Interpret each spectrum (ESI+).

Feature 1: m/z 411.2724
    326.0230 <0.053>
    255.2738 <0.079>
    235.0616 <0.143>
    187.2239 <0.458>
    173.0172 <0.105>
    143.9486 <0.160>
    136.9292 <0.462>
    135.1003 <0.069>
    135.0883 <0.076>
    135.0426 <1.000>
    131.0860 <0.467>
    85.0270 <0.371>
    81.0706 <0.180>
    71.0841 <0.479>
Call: Low-mass fragments fit 135.1003 C6H15O3+, 131.0860 C10H11+, 81.0706 C6H9+. RT 3.3 min.

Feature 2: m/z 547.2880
    547.2877 <0.875> C28H44NaO9+ precursor
    488.5706 <0.030>
    487.5125 <0.025>
    487.2643 <0.114> C26H40NaO7+ (loss of C2H4O2)
    453.3548 <0.021>
    447.1946 <0.052> C22H32NaO8+
    446.1812 <0.087>
    445.2207 <0.228>
    421.1663 <0.038>
    386.9857 <0.026>
    385.2718 <0.024>
    385.1980 <1.000> C21H30NaO5+
    383.7797 <0.026>
    367.1862 <0.038>
    293.1293 <0.046>
    284.1404 <0.025>
    283.1297 <0.386> C16H20NaO3+
    265.1179 <0.042> C16H18NaO2+
    257.0949 <0.111>
    55.0522 <0.023>
Call: Best ion formula, uncertain: C28H44NaO9+. RT 3.8 min.

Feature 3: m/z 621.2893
    621.2859 <0.157> C30H46NaO12+ precursor
    600.7602 <0.028>
    562.2714 <0.045>
    561.2672 <0.134>
    521.2377 <0.026>
    461.2147 <0.214>
    459.4030 <0.030>
    443.2010 <0.036>
    417.1549 <0.025>
    377.1193 <0.080>
    317.0994 <1.000>
    299.0840 <0.026>
    273.1139 <0.030>
    229.0819 <0.149> C12H14NaO3+
    228.0764 <0.186>
    211.0764 <0.044>
    193.1198 <0.044> C10H18NaO2+
    189.0873 <0.023>
    171.0243 <0.066>
    153.0195 <0.029>
    135.0041 <0.042> C5H4NaO3+
    123.1161 <0.021>
    83.0493 <0.022>
Call: Best ion formula, uncertain: C30H46NaO12+. Another ion of the same compound would help confirm this. RT 3.2 min.

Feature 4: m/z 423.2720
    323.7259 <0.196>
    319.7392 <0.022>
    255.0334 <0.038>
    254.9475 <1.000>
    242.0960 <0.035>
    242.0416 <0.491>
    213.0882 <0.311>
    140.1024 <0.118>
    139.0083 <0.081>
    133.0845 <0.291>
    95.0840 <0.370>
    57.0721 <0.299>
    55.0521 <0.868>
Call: Best ion formula, uncertain: C22H40NaO6+. Another ion of the same compound would help confirm this. Some main peaks are unassigned, so the spectrum may be mixed. RT 3.2 min.

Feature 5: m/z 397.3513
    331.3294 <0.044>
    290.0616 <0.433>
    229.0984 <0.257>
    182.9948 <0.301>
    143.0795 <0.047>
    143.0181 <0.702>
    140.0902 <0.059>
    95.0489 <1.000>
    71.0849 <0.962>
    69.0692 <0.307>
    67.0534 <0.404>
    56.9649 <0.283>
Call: Low-mass fragments fit 71.0849 C5H11+, 69.0692 C5H9+. RT 2.9 min.

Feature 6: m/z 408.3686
    191.0351 <0.048>
    187.2235 <0.226>
    186.2214 <0.472> C12H28N+
    136.9313 <0.079>
    131.1607 <0.038>
    130.1585 <0.355>
    123.1165 <0.093> C9H15+
    110.9747 <0.119>
    89.0583 <0.344>
    85.1015 <0.033>
    74.0949 <0.131>
    67.0518 <0.034>
    57.0701 <0.294> C4H9+
    45.9315 <0.021>
    45.0595 <0.041>
    45.0332 <1.000> C2H5O+
Call: Best ion formula, uncertain: C22H50NO5+. This scan alone may not settle the call. RT 4.6 min.

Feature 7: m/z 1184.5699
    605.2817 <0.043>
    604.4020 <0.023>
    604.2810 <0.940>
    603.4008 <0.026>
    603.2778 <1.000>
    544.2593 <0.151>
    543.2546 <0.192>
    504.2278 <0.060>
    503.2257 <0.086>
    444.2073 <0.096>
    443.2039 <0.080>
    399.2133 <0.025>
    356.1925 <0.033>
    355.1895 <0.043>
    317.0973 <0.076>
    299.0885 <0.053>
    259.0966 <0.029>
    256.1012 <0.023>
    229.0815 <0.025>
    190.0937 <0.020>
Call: The ion is C60H88NaO22+. The selected precursor is its M+1 isotope peak. RT 3.4 min.

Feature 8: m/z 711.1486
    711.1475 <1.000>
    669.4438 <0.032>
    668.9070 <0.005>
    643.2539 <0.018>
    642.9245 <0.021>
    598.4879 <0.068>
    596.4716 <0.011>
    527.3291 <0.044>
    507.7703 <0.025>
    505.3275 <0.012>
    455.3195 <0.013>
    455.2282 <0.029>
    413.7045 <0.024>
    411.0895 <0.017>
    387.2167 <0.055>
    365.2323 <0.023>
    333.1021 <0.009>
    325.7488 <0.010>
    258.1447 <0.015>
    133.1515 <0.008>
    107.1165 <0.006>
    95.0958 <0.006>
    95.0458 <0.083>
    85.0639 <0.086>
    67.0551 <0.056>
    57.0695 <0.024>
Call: Low-mass fragments fit 67.0551 C5H7+, 57.0695 C4H9+. RT 5.5 min.

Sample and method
Organism: Thapsia garganica
Preparation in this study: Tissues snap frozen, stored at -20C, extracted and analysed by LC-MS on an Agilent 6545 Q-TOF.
Dataset: Thapsia Chemical Defense
Tags: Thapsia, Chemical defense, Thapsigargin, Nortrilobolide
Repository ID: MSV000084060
